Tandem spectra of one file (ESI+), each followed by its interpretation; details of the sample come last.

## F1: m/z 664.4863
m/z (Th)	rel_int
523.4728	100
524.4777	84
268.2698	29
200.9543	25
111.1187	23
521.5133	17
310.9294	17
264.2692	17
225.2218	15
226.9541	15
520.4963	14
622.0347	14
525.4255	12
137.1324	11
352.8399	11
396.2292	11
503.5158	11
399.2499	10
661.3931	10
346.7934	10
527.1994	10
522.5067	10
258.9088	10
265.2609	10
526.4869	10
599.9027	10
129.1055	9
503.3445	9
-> Ion C35H71NO8P+, likely [M+H]+ of C35H70NO8P; structure open. Likely class: Glycerophospholipids. This scan alone may not settle the call. (p = 0.71). RT = 392 s.
Fragment ions: 526.4869: C32H64NO4+; 523.4728: C33H63O4+; 399.2499: C18H40O7P+; 264.2692: C18H34N+; 225.2218: C15H29O+; 137.1324: C10H17+; 111.1187: C8H15+

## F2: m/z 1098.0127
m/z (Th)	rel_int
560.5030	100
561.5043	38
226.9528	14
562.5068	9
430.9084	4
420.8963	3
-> Composition C68H134N2NaO6+; not identified further. This ion alone may not settle the call. Some main peaks are unassigned, so the spectrum may be mixed. RT = 414 s

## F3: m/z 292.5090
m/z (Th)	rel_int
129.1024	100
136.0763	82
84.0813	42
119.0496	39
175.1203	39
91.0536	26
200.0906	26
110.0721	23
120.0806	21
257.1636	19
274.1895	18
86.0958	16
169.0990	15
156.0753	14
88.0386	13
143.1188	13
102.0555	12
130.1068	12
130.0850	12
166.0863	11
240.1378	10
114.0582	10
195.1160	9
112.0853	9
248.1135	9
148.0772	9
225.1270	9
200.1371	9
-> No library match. Formula: undetermined. Low-mass fragments fit 88.0386 C3H6NO2+, 86.0958 C5H12N+, 84.0813 C5H10N+. RT = 134 s

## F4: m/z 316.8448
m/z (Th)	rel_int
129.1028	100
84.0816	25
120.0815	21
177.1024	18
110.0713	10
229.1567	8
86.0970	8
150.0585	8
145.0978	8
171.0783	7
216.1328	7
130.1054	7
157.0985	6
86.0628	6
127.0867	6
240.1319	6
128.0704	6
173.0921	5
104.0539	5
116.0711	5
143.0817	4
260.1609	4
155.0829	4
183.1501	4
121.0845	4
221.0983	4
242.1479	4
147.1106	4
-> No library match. Formula: undetermined. Low-mass fragments fit 86.0970 C5H12N+, 84.0816 C5H10N+. RT = 136 s

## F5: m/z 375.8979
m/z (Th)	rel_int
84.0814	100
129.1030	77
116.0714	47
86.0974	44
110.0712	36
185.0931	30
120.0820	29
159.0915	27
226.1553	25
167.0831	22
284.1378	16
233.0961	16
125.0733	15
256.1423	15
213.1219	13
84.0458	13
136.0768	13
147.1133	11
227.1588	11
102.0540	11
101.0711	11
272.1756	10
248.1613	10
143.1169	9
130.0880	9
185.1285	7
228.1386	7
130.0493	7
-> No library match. Formula: undetermined. Low-mass fragments fit 130.0880 C6H12NO2+, 120.0820 C8H10N+, 116.0714 C5H10NO2+, 102.0540 C4H8NO2+, 101.0711 C4H9N2O+, 86.0974 C5H12N+, 84.0814 C5H10N+, 84.0458 C4H6NO+. RT = 137 s

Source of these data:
Sample origin: Prevotella nigrescens
Instrument: maXis
Sample: extract: methanol; medium: fecal culture medium with bile salts; method: polar C18 reverse phase, positive ESI, maXis Q-ToF; time: 72 h anaerobic incubation; strain: Prevotella nigrescens F0103; material: bacterial culture
Data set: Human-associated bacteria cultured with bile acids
